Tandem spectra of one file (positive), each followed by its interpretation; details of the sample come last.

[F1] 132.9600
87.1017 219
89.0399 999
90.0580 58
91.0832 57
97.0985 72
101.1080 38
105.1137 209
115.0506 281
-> Likely inorganic or metal-containing ion. A better scan would help confirm this. tR 6.0 min.

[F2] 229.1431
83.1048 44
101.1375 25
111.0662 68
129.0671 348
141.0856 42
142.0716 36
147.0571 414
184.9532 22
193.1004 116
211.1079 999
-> Composition C12H21O4+; not identified further. A better scan would help confirm this. Some main peaks are unassigned, so the spectrum may be mixed. tR 6.0 min.

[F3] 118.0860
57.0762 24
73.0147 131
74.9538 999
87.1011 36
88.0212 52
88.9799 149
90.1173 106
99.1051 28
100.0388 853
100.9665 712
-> Ion formula probably C5H12NO2+. Some main peaks are unassigned, so the spectrum may be mixed. tR 6.0 min.

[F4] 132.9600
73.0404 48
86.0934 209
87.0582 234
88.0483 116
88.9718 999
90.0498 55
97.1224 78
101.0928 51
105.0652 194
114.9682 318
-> Likely inorganic or metal-containing ion. A better scan would help confirm this. tR 5.9 min.

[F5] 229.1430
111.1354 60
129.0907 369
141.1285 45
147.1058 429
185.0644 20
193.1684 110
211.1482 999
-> Ion formula probably C12H21O4+. A better scan would help confirm this. Some main peaks are unassigned, so the spectrum may be mixed. tR 6.0 min.

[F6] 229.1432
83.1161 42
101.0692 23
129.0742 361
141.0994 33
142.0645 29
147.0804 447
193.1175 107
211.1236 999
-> Ion formula probably C12H21O4+. A better scan would help confirm this. Some main peaks are unassigned, so the spectrum may be mixed. tR 6.0 min.

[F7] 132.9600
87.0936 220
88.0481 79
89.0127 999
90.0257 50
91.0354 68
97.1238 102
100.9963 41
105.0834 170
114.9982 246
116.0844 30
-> Likely inorganic or metal-containing ion. A better scan would help confirm this. tR 6.0 min.

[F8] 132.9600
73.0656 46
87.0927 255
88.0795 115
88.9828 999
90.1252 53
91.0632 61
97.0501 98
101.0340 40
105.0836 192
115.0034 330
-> Likely inorganic or metal-containing ion. A better scan would help confirm this. tR 6.0 min.

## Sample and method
Sample origin: Homo sapiens
Mass spectrometer: LTQ Orbitrap Velos (Thermo Scientific)
Material: maternal plasma
Dataset: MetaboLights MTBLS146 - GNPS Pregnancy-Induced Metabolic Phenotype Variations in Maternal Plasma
